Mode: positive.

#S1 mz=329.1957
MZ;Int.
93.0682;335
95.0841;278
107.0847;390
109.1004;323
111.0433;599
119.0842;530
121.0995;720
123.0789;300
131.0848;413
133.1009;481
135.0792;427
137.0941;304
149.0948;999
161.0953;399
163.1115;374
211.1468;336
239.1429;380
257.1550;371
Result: Best ion formula, uncertain: C17H29O6+. Confidence 0.63. RT 209 s.
Assigned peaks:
  257.1550 = C17H21O2+ (H8O4 lost)
  239.1429 = C17H19O+ (H10O5 lost)
  211.1468 = C16H19+ (CH10O6 lost)
  163.1115 = C11H15O+ (C6H14O5 lost)
  161.0953 = C11H13O+ (C6H16O5 lost)
  149.0948 = C10H13O+ (C7H16O5 lost)
  135.0792 = C9H11O+ (C8H18O5 lost)
  133.1009 = C10H13+ (C7H16O6 lost)
  131.0848 = C10H11+ (C7H18O6 lost)
  119.0842 = C9H11+
  111.0433 = C6H7O2+
  109.1004 = C8H13+
  107.0847 = C8H11+
  95.0841 = C7H11+

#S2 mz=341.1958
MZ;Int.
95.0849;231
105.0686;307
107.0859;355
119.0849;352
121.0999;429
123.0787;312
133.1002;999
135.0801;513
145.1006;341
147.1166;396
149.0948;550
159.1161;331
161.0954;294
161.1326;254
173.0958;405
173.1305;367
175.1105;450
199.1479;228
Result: Likely formula C18H28O6 ([M+H]+, ion C18H29O6+). Confidence 0.74. RT 216 s.
Assigned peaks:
  199.1479 = C15H19+ (C3H10O6 lost)
  175.1105 = C12H15O+ (C6H14O5 lost)
  173.0958 = C12H13O+ (C6H16O5 lost)
  161.1326 = C12H17+ (C6H12O6 lost)
  161.0954 = C11H13O+ (C7H16O5 lost)
  159.1161 = C12H15+ (C6H14O6 lost)
  149.0948 = C10H13O+ (C8H16O5 lost)
  147.1166 = C11H15+ (C7H14O6 lost)
  145.1006 = C11H13+ (C7H16O6 lost)
  135.0801 = C9H11O+
  133.1002 = C10H13+
  121.0999 = C9H13+
  119.0849 = C9H11+
  107.0859 = C8H11+
  105.0686 = C8H9+
  95.0849 = C7H11+

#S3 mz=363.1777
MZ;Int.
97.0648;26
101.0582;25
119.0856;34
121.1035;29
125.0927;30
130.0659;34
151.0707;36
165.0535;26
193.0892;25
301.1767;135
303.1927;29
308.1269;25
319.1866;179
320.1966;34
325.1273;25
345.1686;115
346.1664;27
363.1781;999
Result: Best ion formula, uncertain: C18H28NaO6+. Confidence 0.61. RT 223 s.
Assigned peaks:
  363.1781 = C18H28NaO6+ (precursor)
  345.1686 = C18H26NaO5+ (H2O lost)
  319.1866 = C17H28NaO4+ (CO2 lost)
  301.1767 = C17H26NaO3+ (CH2O3 lost)
  165.0535 = C9H9O3+ (C9H19NaO3 lost)
  125.0927 = C6H14NaO+
  119.0856 = C9H11+
  97.0648 = C6H9O+

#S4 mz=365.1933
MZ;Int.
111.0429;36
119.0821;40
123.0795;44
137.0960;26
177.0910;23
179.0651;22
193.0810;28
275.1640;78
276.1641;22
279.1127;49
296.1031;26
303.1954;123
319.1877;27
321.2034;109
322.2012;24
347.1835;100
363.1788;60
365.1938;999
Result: Best ion formula, uncertain: C18H30NaO6+. This scan alone may not settle the call. Confidence 0.89. RT 229 s.
Assigned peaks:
  365.1938 = C18H30NaO6+ (precursor)
  347.1835 = C18H28NaO5+ (H2O lost)
  321.2034 = C17H30NaO4+ (CO2 lost)
  319.1877 = C17H28NaO4+ (CH2O2 lost)
  275.1640 = C17H23O3+ (CH7NaO3 lost)
  177.0910 = C11H13O2+ (C7H17NaO4 lost)
  137.0960 = C9H13O+
  111.0429 = C6H7O2+

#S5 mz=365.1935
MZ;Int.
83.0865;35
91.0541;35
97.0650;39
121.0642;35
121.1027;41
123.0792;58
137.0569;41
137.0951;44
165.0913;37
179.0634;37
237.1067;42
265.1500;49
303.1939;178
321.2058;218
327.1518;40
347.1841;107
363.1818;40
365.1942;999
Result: Best ion formula, uncertain: C18H30NaO6+. This scan alone may not settle the call. Confidence 0.87. RT 230 s.
Assigned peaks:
  365.1942 = C18H30NaO6+ (precursor)
  347.1841 = C18H28NaO5+ (H2O lost)
  303.1939 = C17H28NaO3+ (CH2O3 lost)
  165.0913 = C10H13O2+
  137.0951 = C9H13O+
  137.0569 = C6H10NaO2+
  121.0642 = C8H9O+
  97.0650 = C6H9O+
  91.0541 = C7H7+
  83.0865 = C6H11+

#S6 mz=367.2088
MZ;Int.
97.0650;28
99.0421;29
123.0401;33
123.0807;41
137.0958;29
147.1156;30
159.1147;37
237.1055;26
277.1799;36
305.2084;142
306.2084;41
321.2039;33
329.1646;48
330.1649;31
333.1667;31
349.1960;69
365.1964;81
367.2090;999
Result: Losses from the precursor: H2O to 349.1960, CH2O2 to 321.2039. No formula scored well. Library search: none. RT 234 s.

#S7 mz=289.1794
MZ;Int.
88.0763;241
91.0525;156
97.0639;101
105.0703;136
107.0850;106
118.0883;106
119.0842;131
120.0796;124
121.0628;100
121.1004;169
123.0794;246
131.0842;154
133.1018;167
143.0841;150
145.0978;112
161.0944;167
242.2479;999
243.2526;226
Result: Small ions: 133.1018 C10H13+, 121.1004 C9H13+, 107.0850 C8H11+, 105.0703 C8H9+, 88.0763 C4H10NO+. No formula scored well. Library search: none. RT 247 s.

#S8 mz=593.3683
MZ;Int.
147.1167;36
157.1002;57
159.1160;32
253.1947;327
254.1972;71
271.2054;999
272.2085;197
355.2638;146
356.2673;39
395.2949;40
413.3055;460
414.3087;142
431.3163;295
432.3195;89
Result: Tentatively CC1C2C(CC3C4CC=C5CC(O)CCC5(C)C4CCC32C)OC12CCC(C)(COC1OC(CO)C(O)C(O)C1O)O2 or a related isomer (C33H52O9, [M+H]+). Class: Steroids and steroid derivatives. Confidence 0.50. RT 249 s.
Assigned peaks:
  431.3163 = C27H43O4+ (C6H10O5 lost)
  413.3055 = C27H41O3+ (C6H12O6 lost)
  395.2949 = C27H39O2+ (C6H14O7 lost)
  355.2638 = C24H35O2+
  271.2054 = C19H27O+
  253.1947 = C19H25+
  157.1002 = C12H13+

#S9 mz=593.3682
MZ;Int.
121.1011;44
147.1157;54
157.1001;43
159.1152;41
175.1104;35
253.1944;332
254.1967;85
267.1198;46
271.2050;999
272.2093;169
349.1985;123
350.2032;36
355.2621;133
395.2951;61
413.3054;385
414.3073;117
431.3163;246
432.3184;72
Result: Tentatively CC1C2C(CC3C4CC=C5CC(O)CCC5(C)C4CCC32C)OC12CCC(C)(COC1OC(CO)C(O)C(O)C1O)O2 or a related isomer (C33H52O9, [M+H]+). Class: Steroids and steroid derivatives. Confidence 0.50. RT 251 s.
Assigned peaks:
  431.3163 = C27H43O4+ (C6H10O5 lost)
  413.3054 = C27H41O3+ (C6H12O6 lost)
  395.2951 = C27H39O2+ (C6H14O7 lost)
  355.2621 = C24H35O2+
  349.1985 = C20H29O5+
  271.2050 = C19H27O+
  253.1944 = C19H25+
  159.1152 = C12H15+
  157.1001 = C12H13+
  147.1157 = C11H15+
  121.1011 = C9H13+

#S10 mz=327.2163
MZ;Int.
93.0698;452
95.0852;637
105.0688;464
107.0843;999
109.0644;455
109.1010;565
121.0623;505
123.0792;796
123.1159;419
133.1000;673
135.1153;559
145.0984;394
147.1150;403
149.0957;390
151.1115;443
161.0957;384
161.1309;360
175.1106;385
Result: Best ion formula, uncertain: C18H31O5+. Confidence 0.59. RT 253 s.
Assigned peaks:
  175.1106 = C12H15O+ (C6H16O4 lost)
  161.1309 = C12H17+ (C6H14O5 lost)
  161.0957 = C11H13O+ (C7H18O4 lost)
  151.1115 = C10H15O+ (C8H16O4 lost)
  149.0957 = C10H13O+ (C8H18O4 lost)
  135.1153 = C10H15+ (C8H16O5 lost)
  133.1000 = C10H13+ (C8H18O5 lost)
  123.1159 = C9H15+
  109.1010 = C8H13+
  109.0644 = C7H9O+
  107.0843 = C8H11+
  105.0688 = C8H9+
  95.0852 = C7H11+
  93.0698 = C7H9+

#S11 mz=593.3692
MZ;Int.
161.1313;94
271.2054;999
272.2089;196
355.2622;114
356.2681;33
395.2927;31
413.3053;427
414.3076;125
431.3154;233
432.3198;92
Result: Tentatively CC1C2C(CC3C4CC=C5CC(O)CCC5(C)C4CCC32C)OC12CCC(C)(COC1OC(CO)C(O)C(O)C1O)O2 or a related isomer (C33H52O9, [M+H]+). Class: Steroids and steroid derivatives. Confidence 0.50. RT 263 s.
Assigned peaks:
  431.3154 = C27H43O4+ (C6H10O5 lost)
  413.3053 = C27H41O3+ (C6H12O6 lost)
  355.2622 = C24H35O2+
  271.2054 = C19H27O+
  161.1313 = C12H17+

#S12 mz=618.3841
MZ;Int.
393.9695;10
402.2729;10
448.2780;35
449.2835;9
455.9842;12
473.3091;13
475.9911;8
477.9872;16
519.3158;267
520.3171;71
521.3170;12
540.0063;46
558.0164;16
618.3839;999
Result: Likely formula C30H53N5O7 ([M+Na]+, ion C30H53N5NaO7+). Confidence 0.76. RT 280 s.
Ranked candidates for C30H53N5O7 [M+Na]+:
  0.18 Isariin B, CCCCCCC1CC(=O)NCC(=O)NC(C(C)C)C(=O)NC(CC(C)C)C(=O)NC(C)C(=O)NC(C(C)C)C(=O)O1
  0.10 CCCCC(C)C1CC(=O)NCC(=O)NC(C(C)C)C(=O)NC(CC(C)C)C(=O)NC(C)C(=O)NC(C(C)C)C(=O)O1
  0.72 not listed

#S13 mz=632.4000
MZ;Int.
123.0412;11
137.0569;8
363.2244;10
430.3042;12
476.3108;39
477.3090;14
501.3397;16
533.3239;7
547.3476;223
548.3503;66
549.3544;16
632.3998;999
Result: Likely formula C31H55N5O7 ([M+Na]+, ion C31H55N5NaO7+). Another ion of the same compound would help confirm this. Confidence 0.72. RT 294 s.

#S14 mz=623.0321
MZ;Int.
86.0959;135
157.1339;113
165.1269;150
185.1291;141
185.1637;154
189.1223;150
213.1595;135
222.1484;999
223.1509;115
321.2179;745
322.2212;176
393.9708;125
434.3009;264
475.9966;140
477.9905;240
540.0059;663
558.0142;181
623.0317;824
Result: Small ions: 157.1339 C8H17N2O+, 86.0959 C5H12N+. No formula scored well. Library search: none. RT 294 s.

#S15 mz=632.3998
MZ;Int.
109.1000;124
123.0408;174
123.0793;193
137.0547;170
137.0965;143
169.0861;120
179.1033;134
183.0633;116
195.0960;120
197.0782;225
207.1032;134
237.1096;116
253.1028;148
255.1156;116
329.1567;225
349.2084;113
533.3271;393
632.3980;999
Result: Likely formula C31H55N5O7 ([M+Na]+, ion C31H55N5NaO7+). Another ion of the same compound would help confirm this. Confidence 0.73. RT 298 s.
Assigned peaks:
  632.3980 = C31H55N5NaO7+ (precursor)
  533.3271 = C26H46N4NaO6+ (C5H9NO lost)
  207.1032 = C15H13N+•
  169.0861 = C9H13O3+
  137.0965 = C9H13O+
  137.0547 = C3H9N2O4+
  109.1000 = C8H13+

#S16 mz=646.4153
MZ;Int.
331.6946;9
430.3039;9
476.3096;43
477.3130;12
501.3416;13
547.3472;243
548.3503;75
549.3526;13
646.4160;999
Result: Likely formula C32H57N5O7 ([M+Na]+, ion C32H57N5NaO7+). Another ion of the same compound would help confirm this. Confidence 0.84. RT 307 s.

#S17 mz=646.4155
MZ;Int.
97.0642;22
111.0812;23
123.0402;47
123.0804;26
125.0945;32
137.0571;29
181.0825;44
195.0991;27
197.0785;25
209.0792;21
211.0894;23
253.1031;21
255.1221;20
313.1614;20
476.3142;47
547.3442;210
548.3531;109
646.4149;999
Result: Best ion formula, uncertain: C32H57N5NaO7+. Another ion of the same compound would help confirm this. Confidence 0.70. RT 308 s.
Assigned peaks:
  646.4149 = C32H57N5NaO7+ (precursor)
  195.0991 = C9H16NaO3+
  137.0571 = C6H10NaO2+
  111.0812 = C7H11O+
  97.0642 = C6H9O+

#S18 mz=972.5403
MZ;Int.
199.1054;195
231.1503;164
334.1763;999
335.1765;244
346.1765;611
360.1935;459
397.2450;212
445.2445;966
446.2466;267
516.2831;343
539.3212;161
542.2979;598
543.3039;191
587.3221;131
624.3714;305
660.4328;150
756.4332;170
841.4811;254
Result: No formula scored well. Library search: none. RT 315 s.

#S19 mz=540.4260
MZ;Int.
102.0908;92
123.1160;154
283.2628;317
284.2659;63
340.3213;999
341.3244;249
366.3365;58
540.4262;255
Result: Likely formula C31H57NO6 ([M+H]+, ion C31H58NO6+). Class: Fatty Acyls. Confidence 0.81. RT 318 s.
Assigned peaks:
  540.4262 = C31H58NO6+ (precursor)
  366.3365 = C23H44NO2+ (C8H14O4 lost)
  340.3213 = C21H42NO2+
  283.2628 = C18H35O2+
  123.1160 = C9H15+
  102.0908 = C5H12NO+
Ranked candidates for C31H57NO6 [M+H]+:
  0.23 CCCCCCCCCCCCCCCC(=O)OCCN1C(C)(C)CC(OC(=O)CCC(=O)O)CC1(C)C (in silico)
  0.77 not listed

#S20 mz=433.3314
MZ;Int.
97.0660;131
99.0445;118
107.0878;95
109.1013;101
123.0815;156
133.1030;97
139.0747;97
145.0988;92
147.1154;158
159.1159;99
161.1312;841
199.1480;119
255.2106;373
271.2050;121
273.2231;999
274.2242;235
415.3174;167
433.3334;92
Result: Likely formula C27H44O4 ([M+H]+, ion C27H45O4+). Confidence 0.88. RT 321 s.
Assigned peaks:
  433.3334 = C27H45O4+ (precursor)
  415.3174 = C27H43O3+ (H2O lost)
  271.2050 = C19H27O+ (C8H18O3 lost)
  255.2106 = C19H27+ (C8H18O4 lost)
  199.1480 = C15H19+
  161.1312 = C12H17+
  159.1159 = C12H15+
  147.1154 = C11H15+
  139.0747 = C8H11O2+
  109.1013 = C8H13+
  99.0445 = C5H7O2+

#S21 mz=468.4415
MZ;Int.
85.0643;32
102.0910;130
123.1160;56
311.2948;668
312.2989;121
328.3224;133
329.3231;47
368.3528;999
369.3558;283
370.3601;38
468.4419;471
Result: Tentatively CCCCCCCCCCCCCCCCCC(=O)OCCN1C(C)(C)CC(O)CC1(C)C or a related isomer (C29H57NO3, [M+H]+). Class: Fatty Acyls. Confidence 0.63. RT 333 s.
Assigned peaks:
  468.4419 = C29H58NO3+ (precursor)
  368.3528 = C23H46NO2+ (C6H12O lost)
  328.3224 = C20H42NO2+ (C9H16O lost)
  311.2948 = C20H39O2+ (C9H19NO lost)
  123.1160 = C9H15+
  102.0910 = C5H12NO+
Ranked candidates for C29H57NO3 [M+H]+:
  0.63 CCCCCCCCCCCCCCCCCC(=O)OCCN1C(C)(C)CC(O)CC1(C)C
  0.37 not listed

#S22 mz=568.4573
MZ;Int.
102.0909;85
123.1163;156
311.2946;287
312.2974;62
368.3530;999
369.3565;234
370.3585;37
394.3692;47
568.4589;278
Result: Likely formula C33H61NO6 ([M+H]+, ion C33H62NO6+). Confidence 0.85. RT 337 s.
Assigned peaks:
  568.4589 = C33H62NO6+ (precursor)
  394.3692 = C25H48NO2+ (C8H14O4 lost)
  368.3530 = C23H46NO2+
  311.2946 = C20H39O2+
  123.1163 = C9H15+
  102.0909 = C5H12NO+
Ranked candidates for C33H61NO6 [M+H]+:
  0.21 CCCCCCCCCCCCCCCCCC(=O)OCCN1C(C)(C)CC(OC(=O)CCC(=O)O)CC1(C)C (in silico)
  0.79 not listed

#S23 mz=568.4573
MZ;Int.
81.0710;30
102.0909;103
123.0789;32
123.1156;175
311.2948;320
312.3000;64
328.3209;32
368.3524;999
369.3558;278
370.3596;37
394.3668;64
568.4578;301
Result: Likely formula C33H61NO6 ([M+H]+, ion C33H62NO6+). Confidence 0.83. RT 338 s.
Assigned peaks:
  568.4578 = C33H62NO6+ (precursor)
  394.3668 = C25H48NO2+ (C8H14O4 lost)
  368.3524 = C23H46NO2+
  311.2948 = C20H39O2+
  123.1156 = C9H15+
  102.0909 = C5H12NO+
Ranked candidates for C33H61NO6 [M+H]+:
  0.21 CCCCCCCCCCCCCCCCCC(=O)OCCN1C(C)(C)CC(OC(=O)CCC(=O)O)CC1(C)C (in silico)
  0.79 not listed

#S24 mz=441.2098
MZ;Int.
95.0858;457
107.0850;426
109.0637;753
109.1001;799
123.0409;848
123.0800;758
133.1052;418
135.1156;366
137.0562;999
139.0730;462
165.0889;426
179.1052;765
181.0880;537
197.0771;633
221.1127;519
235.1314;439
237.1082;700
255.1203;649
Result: Small ions: 107.0850 C8H11+, 95.0858 C7H11+. No formula scored well. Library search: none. RT 341 s.

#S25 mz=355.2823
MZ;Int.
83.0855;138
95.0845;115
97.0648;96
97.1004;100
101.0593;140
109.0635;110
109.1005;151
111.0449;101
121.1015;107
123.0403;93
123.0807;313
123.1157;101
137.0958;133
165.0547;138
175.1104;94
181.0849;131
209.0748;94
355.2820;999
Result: Best ion formula, uncertain: C21H39O4+. This scan alone may not settle the call. Confidence 0.79. RT 341 s.
Assigned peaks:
  355.2820 = C21H39O4+ (precursor)
  181.0849 = C10H13O3+ (C11H26O lost)
  175.1104 = C12H15O+ (C9H24O3 lost)
  137.0958 = C9H13O+
  123.1157 = C9H15+
  121.1015 = C9H13+
  111.0449 = C6H7O2+
  109.1005 = C8H13+
  109.0635 = C7H9O+
  101.0593 = C5H9O2+
  97.1004 = C7H13+
  97.0648 = C6H9O+
  95.0845 = C7H11+
  83.0855 = C6H11+

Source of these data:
Organism: Stachybotrys chartarum
MS platform: impact HD
Preparation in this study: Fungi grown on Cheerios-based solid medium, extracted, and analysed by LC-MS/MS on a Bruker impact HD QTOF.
Sample metadata: medium: Cheerios-based medium; material: fungal culture extract
Project: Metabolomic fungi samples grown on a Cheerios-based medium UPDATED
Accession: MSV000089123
